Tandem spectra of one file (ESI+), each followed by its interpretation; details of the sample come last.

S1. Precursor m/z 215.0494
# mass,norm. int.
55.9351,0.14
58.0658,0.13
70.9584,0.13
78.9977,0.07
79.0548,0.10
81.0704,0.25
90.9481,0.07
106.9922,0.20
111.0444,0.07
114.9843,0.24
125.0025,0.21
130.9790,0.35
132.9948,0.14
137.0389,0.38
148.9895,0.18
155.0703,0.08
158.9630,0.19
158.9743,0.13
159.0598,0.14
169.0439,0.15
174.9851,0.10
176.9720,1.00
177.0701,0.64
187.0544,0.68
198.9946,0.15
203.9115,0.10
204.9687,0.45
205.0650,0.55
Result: Neutral losses: CO to 187.0544, CH2O2 to 169.0439. By mass alone: 155.0703 C8H11O3+, 111.0444 C6H7O2+, 81.0704 C6H9+, 79.0548 C6H7+, 58.0658 C3H8N+. RT = 0.7 min

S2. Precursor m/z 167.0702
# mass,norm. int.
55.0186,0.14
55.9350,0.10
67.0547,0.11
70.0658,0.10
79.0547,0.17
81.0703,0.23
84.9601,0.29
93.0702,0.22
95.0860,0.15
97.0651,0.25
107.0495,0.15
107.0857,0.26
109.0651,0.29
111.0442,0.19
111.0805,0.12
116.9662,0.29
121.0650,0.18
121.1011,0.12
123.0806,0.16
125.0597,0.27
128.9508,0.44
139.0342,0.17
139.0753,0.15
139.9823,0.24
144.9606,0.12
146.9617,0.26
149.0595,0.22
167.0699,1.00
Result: Neutral losses: H2O to 149.0595, C2H2O to 125.0597, C2H2O3 to 93.0702, C3H2O3 to 81.0703. By mass alone: 125.0597 C7H9O2+, 123.0806 C8H11O+, 121.0650 C8H9O+, 111.0805 C7H11O+, 111.0442 C6H7O2+, 109.0651 C7H9O+, 107.0857 C8H11+, 107.0495 C7H7O+, 97.0651 C6H9O+, 95.0860 C7H11+, 93.0702 C7H9+, 81.0703 C6H9+, 79.0547 C6H7+, 67.0547 C5H7+. RT = 0.8 min

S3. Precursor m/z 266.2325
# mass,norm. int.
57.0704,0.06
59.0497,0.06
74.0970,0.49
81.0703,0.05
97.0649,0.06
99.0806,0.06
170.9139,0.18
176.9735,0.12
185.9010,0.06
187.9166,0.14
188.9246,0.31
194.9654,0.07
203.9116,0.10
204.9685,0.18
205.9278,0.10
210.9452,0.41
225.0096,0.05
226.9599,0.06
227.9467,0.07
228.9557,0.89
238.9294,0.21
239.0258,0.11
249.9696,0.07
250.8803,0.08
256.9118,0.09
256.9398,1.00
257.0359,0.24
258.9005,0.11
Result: By mass alone: 74.0970 C4H12N+, 59.0497 C3H7O+, 57.0704 C4H9+. RT = 0.7 min

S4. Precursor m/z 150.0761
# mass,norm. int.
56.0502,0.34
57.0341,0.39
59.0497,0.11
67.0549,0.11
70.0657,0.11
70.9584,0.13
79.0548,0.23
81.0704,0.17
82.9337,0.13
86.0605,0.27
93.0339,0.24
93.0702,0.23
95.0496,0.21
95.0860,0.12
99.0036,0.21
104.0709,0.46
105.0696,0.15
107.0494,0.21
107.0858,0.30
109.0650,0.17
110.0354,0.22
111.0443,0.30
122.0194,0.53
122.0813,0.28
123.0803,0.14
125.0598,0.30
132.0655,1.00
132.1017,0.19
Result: Ion C5H12NO4+, likely [M+H]+ of C5H11NO4; structure open. Much of the strong signal is not assigned to this ion. RT = 0.8 min

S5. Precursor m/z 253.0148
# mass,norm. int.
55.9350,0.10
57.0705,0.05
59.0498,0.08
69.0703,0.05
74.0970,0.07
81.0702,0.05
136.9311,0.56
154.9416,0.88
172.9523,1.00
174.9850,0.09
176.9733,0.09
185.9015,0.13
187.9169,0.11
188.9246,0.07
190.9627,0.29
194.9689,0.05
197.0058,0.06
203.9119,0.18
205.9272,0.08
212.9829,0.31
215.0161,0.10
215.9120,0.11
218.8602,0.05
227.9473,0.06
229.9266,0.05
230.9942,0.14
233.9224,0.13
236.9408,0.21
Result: Likely inorganic or metal-containing ion. Confidence 0.80. RT = 0.7 min

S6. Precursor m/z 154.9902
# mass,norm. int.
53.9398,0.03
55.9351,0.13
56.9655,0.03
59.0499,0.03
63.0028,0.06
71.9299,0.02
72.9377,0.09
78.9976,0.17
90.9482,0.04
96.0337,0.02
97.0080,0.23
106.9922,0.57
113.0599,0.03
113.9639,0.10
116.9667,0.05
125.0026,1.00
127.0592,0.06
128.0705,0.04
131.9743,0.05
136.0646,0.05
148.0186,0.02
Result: Likely iron adduct ion: FeC4H7N2O+. A better scan would help confirm this. Confidence 0.89. RT = 0.8 min

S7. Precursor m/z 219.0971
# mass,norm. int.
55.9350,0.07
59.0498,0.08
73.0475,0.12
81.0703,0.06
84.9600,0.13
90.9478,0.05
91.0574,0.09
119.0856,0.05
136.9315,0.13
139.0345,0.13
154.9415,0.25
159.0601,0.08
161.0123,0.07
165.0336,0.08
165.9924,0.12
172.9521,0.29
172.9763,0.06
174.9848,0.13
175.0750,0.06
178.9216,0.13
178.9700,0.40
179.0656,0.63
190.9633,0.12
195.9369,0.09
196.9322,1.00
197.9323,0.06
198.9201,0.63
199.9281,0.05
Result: By mass alone: 81.0703 C6H9+, 59.0498 C3H7O+. RT = 0.8 min

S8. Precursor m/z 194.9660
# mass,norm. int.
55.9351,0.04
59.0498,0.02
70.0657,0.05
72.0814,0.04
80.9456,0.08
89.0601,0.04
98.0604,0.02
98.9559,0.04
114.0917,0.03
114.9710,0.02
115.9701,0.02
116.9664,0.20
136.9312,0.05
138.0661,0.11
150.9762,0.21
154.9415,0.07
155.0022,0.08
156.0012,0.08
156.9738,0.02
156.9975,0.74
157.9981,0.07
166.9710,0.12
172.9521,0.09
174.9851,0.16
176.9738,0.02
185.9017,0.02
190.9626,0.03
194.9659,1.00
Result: Neutral losses: CO to 166.9710, CO2 to 150.9762. RT = 0.7 min

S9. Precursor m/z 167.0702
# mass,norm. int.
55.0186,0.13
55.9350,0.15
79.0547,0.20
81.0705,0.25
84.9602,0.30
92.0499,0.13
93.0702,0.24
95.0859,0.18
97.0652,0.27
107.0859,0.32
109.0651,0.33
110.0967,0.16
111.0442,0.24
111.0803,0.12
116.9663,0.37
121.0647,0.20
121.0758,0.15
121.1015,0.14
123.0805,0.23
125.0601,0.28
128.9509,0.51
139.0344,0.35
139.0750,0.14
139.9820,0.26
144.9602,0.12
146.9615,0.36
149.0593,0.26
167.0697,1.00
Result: Neutral losses: H2O to 149.0593, C2H2O to 125.0601, C2H2O3 to 93.0702, C3H2O3 to 81.0705. By mass alone: 125.0601 C7H9O2+, 123.0805 C8H11O+, 121.0647 C8H9O+, 111.0803 C7H11O+, 111.0442 C6H7O2+, 109.0651 C7H9O+, 107.0859 C8H11+, 97.0652 C6H9O+, 95.0859 C7H11+, 93.0702 C7H9+, 92.0499 C6H6N+, 81.0705 C6H9+, 79.0547 C6H7+. RT = 0.7 min

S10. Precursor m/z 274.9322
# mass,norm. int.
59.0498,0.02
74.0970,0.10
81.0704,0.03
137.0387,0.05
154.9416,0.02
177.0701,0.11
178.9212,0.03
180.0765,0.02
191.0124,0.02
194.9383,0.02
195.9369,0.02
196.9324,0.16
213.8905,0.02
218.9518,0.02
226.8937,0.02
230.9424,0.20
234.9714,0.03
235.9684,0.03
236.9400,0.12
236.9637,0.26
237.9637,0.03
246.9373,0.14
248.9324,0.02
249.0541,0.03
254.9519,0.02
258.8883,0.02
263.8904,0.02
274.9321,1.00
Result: Likely inorganic or metal-containing ion. Confidence 0.80. RT = 0.8 min

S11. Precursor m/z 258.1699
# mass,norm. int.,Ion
57.0706,0.13,C4H9+
59.0498,0.08,C3H7O+
68.0501,0.18,
70.0657,0.08,
72.9375,0.05,
74.0970,1.00,
81.0703,0.12,C6H9+
86.0604,0.24,
120.0808,0.53,
126.0913,0.06,
130.9790,0.05,
165.9924,0.06,
177.0695,0.12,
178.0735,0.12,
185.1291,0.06,
187.0539,0.06,
187.1230,0.08,
196.9316,0.13,
205.0649,0.08,
211.1077,0.06,
215.1180,0.11,
218.1037,0.13,
219.0007,0.07,
234.9513,0.10,
236.9403,0.94,
236.9635,0.07,
237.9404,0.06,
238.9317,0.08,
Result: Best ion formula, uncertain: C13H24NO4+. Confidence 0.79. RT = 0.8 min

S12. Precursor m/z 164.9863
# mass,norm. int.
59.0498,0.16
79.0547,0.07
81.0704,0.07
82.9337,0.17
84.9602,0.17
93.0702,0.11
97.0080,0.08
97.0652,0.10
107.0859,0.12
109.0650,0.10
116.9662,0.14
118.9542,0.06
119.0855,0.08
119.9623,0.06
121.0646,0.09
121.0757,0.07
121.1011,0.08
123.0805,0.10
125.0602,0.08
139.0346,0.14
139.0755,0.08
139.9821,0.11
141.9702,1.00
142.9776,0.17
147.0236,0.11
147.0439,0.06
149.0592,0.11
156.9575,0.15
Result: Unknown. RT = 0.7 min

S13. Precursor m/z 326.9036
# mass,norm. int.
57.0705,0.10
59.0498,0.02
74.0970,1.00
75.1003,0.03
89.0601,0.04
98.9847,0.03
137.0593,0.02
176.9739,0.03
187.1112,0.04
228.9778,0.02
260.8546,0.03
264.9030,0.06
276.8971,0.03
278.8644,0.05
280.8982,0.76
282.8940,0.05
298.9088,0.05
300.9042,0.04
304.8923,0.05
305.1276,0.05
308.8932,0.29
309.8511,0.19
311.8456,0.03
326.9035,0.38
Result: Likely inorganic or metal-containing ion. Confidence 0.80. RT = 0.8 min

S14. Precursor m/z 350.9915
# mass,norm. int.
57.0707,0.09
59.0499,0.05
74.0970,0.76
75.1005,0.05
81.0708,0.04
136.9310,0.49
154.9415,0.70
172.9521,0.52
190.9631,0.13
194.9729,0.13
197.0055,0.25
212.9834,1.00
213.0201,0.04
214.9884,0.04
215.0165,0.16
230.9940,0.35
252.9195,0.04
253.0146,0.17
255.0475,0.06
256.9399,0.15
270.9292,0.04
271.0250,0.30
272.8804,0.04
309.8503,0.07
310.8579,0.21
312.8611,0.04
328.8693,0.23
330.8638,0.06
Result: Likely inorganic or metal-containing ion. Confidence 0.80. RT = 0.7 min

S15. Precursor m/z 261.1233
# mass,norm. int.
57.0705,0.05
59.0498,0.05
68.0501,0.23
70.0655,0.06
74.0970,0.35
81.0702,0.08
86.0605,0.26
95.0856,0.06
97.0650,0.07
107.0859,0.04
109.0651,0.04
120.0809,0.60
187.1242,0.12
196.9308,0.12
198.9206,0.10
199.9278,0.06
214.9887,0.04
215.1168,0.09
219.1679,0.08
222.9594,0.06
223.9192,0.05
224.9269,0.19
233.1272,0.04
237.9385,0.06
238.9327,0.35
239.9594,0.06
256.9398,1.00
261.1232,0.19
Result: Ion C14H17N2O3+, likely [M+H]+ of C14H16N2O3; structure open. RT = 0.7 min

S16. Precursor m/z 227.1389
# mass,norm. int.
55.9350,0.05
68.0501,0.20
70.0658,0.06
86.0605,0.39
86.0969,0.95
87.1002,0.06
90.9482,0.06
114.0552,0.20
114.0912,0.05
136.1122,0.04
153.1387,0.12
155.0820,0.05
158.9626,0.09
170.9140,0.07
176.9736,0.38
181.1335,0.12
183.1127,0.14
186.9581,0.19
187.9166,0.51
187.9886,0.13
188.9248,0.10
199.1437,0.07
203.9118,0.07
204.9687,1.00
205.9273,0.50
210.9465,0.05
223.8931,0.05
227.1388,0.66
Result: Ion C11H19N2O3+, likely [M+H]+ of C11H18N2O3; structure open. Much of the strong signal is not assigned to this ion. RT = 0.7 min

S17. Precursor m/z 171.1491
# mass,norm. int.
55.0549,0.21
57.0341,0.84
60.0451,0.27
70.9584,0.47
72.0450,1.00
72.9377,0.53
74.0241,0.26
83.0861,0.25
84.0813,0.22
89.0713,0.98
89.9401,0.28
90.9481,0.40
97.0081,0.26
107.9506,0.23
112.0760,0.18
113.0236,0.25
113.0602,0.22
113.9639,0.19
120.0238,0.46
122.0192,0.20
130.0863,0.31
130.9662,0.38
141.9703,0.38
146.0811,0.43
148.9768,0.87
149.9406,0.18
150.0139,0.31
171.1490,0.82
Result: Best ion formula, uncertain: C9H19N2O+. Much of the strong signal is not assigned to this ion. RT = 0.8 min

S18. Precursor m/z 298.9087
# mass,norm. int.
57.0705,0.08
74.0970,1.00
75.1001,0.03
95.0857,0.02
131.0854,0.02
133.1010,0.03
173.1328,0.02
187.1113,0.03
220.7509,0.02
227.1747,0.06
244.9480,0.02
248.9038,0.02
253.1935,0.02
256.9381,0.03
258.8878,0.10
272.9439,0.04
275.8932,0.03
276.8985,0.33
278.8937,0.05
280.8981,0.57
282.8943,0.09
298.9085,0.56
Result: Neutral losses: H2O to 280.8981. By mass alone: 74.0970 C4H12N+, 57.0705 C4H9+. RT = 0.8 min

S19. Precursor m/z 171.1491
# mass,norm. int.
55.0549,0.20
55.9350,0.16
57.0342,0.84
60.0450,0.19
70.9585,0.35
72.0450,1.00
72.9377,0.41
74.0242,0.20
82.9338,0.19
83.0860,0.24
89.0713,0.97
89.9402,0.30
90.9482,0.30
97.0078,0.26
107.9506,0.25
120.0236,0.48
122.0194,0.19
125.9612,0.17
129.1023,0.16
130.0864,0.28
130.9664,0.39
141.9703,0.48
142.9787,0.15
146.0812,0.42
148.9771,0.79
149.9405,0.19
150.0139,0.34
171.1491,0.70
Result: Ion C9H19N2O+, likely [M+H]+ of C9H18N2O; structure open. Much of the strong signal is not assigned to this ion. RT = 0.7 min

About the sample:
Source given for the study: environmental samples
Acquired on: Q Exactive HF
Preparation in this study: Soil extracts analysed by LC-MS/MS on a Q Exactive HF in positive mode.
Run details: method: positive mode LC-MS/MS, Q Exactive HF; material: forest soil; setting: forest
Data set: Tuebingen Forest Soil Meta-Metabolome
Repository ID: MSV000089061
